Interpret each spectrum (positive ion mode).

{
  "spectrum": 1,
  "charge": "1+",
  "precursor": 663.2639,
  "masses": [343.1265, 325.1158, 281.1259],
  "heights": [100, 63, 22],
  "ion": ["", "C13H17N4O6+", ""]
}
Ion formula probably C32H40N4NaO10+. (p = 0.55). tR 6.2 min.

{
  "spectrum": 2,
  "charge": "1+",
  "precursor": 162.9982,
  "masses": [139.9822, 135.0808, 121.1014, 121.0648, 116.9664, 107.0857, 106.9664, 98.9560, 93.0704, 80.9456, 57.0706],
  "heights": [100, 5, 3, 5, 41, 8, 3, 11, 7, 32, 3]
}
Likely inorganic or metal-containing ion. (p = 0.80). tR 6.4 min.

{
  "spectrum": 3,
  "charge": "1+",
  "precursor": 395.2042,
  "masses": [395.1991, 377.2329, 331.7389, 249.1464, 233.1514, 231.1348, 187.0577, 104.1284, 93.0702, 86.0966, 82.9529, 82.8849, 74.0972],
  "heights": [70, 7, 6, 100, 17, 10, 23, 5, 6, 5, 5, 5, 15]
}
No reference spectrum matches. Formula: undetermined. Precursor loses C6H10O4 to 249.1464, C6H10O5 to 233.1514. By mass alone: 93.0702 C7H9+, 86.0966 C5H12N+. tR 6.4 min.

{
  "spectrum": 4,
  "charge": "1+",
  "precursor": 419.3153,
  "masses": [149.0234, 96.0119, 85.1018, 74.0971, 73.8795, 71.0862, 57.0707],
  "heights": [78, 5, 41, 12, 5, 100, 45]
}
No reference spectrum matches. Formula: undetermined. By mass alone: 149.0234 C8H5O3+, 85.1018 C6H13+, 71.0862 C5H11+. Possible markers: 149.0234 (phthalate). tR 6.4 min.

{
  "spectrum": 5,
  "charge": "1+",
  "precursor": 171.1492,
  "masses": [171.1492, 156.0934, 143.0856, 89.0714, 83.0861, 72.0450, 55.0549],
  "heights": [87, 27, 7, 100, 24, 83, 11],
  "ion": ["C9H19N2O+ precursor", "", "", "C3H9N2O+ loss of C6H10", "C6H11+ loss of C3H8N2O", "C3H6NO+ loss of C6H13N", "C4H7+"]
}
Ion C9H19N2O+, likely [M+H]+ of C9H18N2O; structure open. (p = 0.90). tR 6.4 min.
Structure candidates for C9H18N2O [M+H]+, most likely first: 3-Cyclohexyl-1,1-dimethylurea, CN(C)C(=O)NC1CCCCC1, p=0.27; not listed, p=0.73

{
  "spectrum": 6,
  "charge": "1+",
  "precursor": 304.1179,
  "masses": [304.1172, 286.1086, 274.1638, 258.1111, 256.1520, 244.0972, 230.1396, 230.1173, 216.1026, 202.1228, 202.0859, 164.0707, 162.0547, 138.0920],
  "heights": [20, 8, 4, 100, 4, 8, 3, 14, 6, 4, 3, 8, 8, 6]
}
Ion formula C16H18NO5+; adduct and structure open. tR 6.6 min.

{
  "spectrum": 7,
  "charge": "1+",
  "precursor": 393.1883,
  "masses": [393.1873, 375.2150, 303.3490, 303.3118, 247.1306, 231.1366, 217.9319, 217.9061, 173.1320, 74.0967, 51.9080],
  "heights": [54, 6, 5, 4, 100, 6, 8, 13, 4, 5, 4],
  "ion": ["C19H30NaO7+ precursor", "", "", "", "C13H20NaO3+", "C13H20NaO2+", "", "", "", "", ""]
}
Ion formula probably C19H30NaO7+. A better scan would help confirm this. (p = 0.74). tR 6.6 min.

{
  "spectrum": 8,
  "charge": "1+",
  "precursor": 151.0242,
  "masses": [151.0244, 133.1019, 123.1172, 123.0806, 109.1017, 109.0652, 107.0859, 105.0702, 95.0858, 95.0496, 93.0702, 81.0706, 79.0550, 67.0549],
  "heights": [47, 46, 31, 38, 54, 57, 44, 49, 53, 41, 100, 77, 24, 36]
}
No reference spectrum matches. Formula: undetermined. tR 6.6 min.

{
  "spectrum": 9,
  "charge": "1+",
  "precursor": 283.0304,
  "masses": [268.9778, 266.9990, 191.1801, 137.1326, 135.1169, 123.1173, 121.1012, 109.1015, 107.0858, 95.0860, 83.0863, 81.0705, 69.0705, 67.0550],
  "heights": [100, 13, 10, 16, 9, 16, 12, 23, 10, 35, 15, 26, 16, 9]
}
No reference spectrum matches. Formula: undetermined. By mass alone: 81.0705 C6H9+, 69.0705 C5H9+. tR 6.7 min.

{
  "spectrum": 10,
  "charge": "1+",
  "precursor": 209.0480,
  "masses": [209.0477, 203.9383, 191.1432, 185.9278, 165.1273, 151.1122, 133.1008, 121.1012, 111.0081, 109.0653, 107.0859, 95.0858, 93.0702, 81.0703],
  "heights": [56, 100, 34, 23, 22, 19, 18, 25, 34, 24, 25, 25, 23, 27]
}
Likely inorganic or metal-containing ion. A better scan would help confirm this. (p = 0.78). tR 6.7 min.

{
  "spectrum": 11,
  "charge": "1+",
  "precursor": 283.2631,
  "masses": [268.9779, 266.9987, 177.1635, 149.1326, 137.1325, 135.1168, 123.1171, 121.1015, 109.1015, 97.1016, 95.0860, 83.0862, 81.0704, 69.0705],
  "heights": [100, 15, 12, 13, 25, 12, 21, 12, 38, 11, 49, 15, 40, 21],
  "ion": ["", "", "", "C11H17+", "C10H17+", "C10H15+", "C9H15+", "C9H13+", "C8H13+", "C7H13+", "C7H11+", "C6H11+", "C6H9+", "C5H9+"]
}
Ion C18H35O2+, likely [M+H]+ of C18H34O2; structure open. (p = 0.78). tR 6.7 min.

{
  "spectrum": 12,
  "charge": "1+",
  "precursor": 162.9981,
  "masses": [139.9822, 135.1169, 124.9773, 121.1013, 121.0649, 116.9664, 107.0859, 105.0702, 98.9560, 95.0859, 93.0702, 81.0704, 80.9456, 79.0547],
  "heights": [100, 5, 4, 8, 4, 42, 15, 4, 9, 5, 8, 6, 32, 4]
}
Likely inorganic or metal-containing ion. A better scan would help confirm this. (p = 0.78). tR 6.7 min.

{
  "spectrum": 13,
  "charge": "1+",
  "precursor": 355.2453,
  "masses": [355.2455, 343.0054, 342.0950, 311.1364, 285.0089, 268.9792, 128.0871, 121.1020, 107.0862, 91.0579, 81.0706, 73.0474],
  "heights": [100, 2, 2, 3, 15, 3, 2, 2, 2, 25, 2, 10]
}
Likely siloxane background ion. (p = 0.95). tR 6.7 min.

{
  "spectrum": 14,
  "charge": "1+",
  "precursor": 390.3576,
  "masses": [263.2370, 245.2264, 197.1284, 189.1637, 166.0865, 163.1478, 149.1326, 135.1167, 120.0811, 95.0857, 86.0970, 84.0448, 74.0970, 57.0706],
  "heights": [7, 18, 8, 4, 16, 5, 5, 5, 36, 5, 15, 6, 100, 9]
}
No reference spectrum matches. Formula candidates: C22H48NO4+, score 0.64. Under C22H48NO4+: fragment formulas: 189.1637 C14H21+, 163.1478 C12H19+, 149.1326 C11H17+, 135.1167 C10H15+, 95.0857 C7H11+, 57.0706 C4H9+. tR 6.8 min.

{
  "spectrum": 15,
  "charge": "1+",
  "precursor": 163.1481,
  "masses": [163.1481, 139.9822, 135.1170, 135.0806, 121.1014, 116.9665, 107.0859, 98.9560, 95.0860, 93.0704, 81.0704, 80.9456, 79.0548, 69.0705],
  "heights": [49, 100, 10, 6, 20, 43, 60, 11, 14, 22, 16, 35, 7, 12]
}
Ion formula C12H19+; adduct and structure open. tR 6.8 min.

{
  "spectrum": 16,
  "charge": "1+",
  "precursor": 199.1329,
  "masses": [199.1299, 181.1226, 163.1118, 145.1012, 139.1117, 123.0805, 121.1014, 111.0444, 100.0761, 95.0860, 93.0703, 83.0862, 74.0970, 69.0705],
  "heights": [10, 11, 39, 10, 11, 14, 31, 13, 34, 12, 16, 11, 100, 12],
  "ion": ["", "C11H17O2+ loss of H2O", "C11H15O+ loss of 2 H2O", "C11H13+ loss of 3 H2O", "C9H15O+ loss of C2H4O2", "C8H11O+ loss of C3H8O2", "C9H13+ loss of C2H6O3", "C6H7O2+ loss of C5H12O", "", "C7H11+", "C7H9+", "C6H11+", "", "C5H9+"]
}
Ion C11H19O3+, likely [M+H]+ of C11H18O3; structure open. (p = 0.93). tR 7.0 min.

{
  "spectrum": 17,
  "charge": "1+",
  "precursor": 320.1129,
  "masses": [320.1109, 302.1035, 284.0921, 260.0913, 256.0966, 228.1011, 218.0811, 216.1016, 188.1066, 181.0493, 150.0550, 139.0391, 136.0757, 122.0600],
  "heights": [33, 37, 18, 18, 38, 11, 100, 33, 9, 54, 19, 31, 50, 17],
  "ion": ["C16H18NO6+ precursor", "C16H16NO5+ loss of H2O", "C16H14NO4+ loss of 2 H2O", "", "C15H14NO3+ loss of CH2O2 + H2O", "", "C12H12NO3+", "C13H14NO2+", "C12H14NO+", "C9H9O4+", "C8H8NO2+", "C7H7O3+", "C8H10NO+", "C7H8NO+"]
}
Ion C16H18NO6+, likely [M+H]+ of C16H17NO6; structure open. (p = 0.83). tR 7.1 min.

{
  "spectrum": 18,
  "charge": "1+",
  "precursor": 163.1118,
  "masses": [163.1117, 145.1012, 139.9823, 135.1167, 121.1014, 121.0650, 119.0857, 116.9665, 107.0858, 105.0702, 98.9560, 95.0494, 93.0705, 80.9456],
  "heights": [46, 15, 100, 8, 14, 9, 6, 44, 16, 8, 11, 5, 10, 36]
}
Ion formula probably C11H15O+. Much of the strong signal is not assigned to this ion. tR 7.1 min.

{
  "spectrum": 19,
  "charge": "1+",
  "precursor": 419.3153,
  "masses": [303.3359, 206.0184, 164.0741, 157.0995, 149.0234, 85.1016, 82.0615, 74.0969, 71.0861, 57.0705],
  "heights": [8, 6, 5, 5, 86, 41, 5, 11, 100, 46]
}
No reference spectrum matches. Formula: undetermined. By mass alone: 149.0234 C8H5O3+, 85.1016 C6H13+, 74.0969 C4H12N+, 71.0861 C5H11+, 57.0705 C4H9+. Possible markers: 149.0234 (phthalate). tR 7.1 min.

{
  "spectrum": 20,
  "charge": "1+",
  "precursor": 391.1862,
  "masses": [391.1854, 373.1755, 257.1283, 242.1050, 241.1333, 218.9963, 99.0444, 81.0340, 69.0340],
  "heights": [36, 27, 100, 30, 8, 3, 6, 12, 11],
  "ion": ["C20H27N2O6+ precursor", "", "C15H17N2O2+", "C14H14N2O2+•", "C15H17N2O+", "", "C5H7O2+", "C5H5O+", "C4H5O+"]
}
Ion C20H27N2O6+, likely [M+H]+ of C20H26N2O6; structure open. (p = 0.77). tR 7.2 min.

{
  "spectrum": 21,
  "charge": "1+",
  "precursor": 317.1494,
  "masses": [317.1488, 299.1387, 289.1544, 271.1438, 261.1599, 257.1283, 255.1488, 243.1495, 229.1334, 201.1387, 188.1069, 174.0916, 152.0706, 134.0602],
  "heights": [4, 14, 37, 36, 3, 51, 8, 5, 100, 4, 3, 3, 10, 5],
  "ion": ["C17H21N2O4+ precursor", "", "", "", "", "C15H17N2O2+ loss of C2H4O2", "", "C15H19N2O+ loss of C2H2O3", "C14H17N2O+ loss of C3H4O3", "C13H17N2+", "", "", "C8H10NO2+", "C8H8NO+"]
}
Ion C17H21N2O4+, likely [M+H]+ of C17H20N2O4; structure open. Likely class: Tetrapyrroles and derivatives. (p = 0.86). tR 7.2 min.
Structure candidates for C17H20N2O4 [M+H]+, most likely first: CCC1=C(C)C(=O)NC1=Cc1[nH]c(C=O)c(CCC(=O)O)c1C (in silico), p=0.11; CCC1=C(C)C(=Cc2[nH]c(C=O)c(CCC(=O)O)c2C)NC1=O (in silico), p=0.05; not listed, p=0.84

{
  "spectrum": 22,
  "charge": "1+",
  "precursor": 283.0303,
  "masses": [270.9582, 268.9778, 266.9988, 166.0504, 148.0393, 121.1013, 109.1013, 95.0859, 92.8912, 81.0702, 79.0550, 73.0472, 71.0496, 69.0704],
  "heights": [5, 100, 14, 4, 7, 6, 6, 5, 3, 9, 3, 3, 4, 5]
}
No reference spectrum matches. Formula: undetermined. By mass alone: 81.0702 C6H9+. tR 7.3 min.

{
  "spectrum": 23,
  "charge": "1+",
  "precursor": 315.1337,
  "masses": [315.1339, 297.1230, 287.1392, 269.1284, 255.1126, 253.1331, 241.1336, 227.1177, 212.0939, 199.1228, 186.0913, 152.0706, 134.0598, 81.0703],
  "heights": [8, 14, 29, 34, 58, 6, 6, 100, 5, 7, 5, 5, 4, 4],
  "ion": ["C17H19N2O4+ precursor", "", "C16H19N2O3+ loss of CO", "C16H17N2O2+ loss of CH2O2", "C15H15N2O2+ loss of C2H4O2", "", "C15H17N2O+ loss of C2H2O3", "C14H15N2O+ loss of C3H4O3", "", "C13H15N2+", "C12H12NO+", "C8H10NO2+", "", ""]
}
Ion C17H19N2O4+, likely [M+H]+ of C17H18N2O4; structure open. (p = 0.80). tR 7.4 min.
Structure candidates for C17H18N2O4 [M+H]+, most likely first: C=CC1=C(C)C(=O)NC1=Cc1[nH]c(C=O)c(CCC(=O)O)c1C, p=0.24; C=CC1=C(C)C(=Cc2[nH]c(C=O)c(CCC(=O)O)c2C)NC1=O, p=0.06; not listed, p=0.70

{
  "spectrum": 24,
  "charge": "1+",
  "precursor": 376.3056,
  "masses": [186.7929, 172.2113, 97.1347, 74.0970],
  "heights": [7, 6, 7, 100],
  "ion": ["", "", "", "C4H12N+"]
}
Ion formula probably C20H42NO5+. (p = 0.90). tR 7.4 min.

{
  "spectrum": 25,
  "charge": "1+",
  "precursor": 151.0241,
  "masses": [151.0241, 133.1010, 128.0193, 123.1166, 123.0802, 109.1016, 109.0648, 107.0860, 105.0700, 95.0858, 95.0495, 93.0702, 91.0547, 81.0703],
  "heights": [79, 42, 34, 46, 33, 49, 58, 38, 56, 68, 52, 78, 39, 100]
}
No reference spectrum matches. Formula: undetermined. tR 7.4 min.

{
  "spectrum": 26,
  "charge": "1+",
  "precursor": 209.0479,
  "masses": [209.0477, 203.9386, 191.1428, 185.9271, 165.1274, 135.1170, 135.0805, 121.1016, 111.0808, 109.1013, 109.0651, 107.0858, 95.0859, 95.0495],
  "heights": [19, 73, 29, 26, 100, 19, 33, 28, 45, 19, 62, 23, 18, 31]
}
Likely inorganic or metal-containing ion. A better scan would help confirm this. (p = 0.78). tR 7.4 min.

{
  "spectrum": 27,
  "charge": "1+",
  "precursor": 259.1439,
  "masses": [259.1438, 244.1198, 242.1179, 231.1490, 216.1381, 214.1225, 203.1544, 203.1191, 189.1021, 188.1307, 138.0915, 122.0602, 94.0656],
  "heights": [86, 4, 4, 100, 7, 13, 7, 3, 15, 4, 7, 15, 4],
  "ion": ["C15H19N2O2+ precursor", "", "C15H16NO2+ loss of NH3", "C14H19N2O+ loss of CO", "C14H18NO+ loss of HNCO", "C14H16NO+ loss of CH3NO", "C13H19N2+ loss of C2O2", "", "C11H13N2O+ loss of C4H6O", "", "C8H12NO+", "C7H8NO+", "C6H8N+"]
}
Ion C15H19N2O2+, likely [M+H]+ of C15H18N2O2; structure open. (p = 0.86). tR 7.5 min.

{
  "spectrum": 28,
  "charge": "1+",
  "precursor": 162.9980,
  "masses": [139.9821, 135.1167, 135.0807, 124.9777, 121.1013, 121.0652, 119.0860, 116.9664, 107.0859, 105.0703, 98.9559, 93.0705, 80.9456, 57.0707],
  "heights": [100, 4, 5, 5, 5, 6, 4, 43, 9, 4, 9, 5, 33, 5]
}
Likely inorganic or metal-containing ion. (p = 0.80). tR 7.5 min.

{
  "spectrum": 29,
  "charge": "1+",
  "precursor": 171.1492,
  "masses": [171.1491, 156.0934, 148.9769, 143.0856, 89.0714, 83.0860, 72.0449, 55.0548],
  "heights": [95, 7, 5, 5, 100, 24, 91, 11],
  "ion": ["C9H19N2O+ precursor", "", "", "", "C3H9N2O+ loss of C6H10", "C6H11+ loss of C3H8N2O", "C3H6NO+ loss of C6H13N", "C4H7+"]
}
Ion C9H19N2O+, likely [M+H]+ of C9H18N2O; structure open. (p = 0.90). tR 7.5 min.
Structure candidates for C9H18N2O [M+H]+, most likely first: 3-Cyclohexyl-1,1-dimethylurea, CN(C)C(=O)NC1CCCCC1, p=0.28; not listed, p=0.72

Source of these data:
Species: Fischerella muscicola PCC 7414
MS platform: Q Exactive HF
Sample metadata: extract: solid phase extraction; material: culture supernatant; setting: shaking flask culture
Data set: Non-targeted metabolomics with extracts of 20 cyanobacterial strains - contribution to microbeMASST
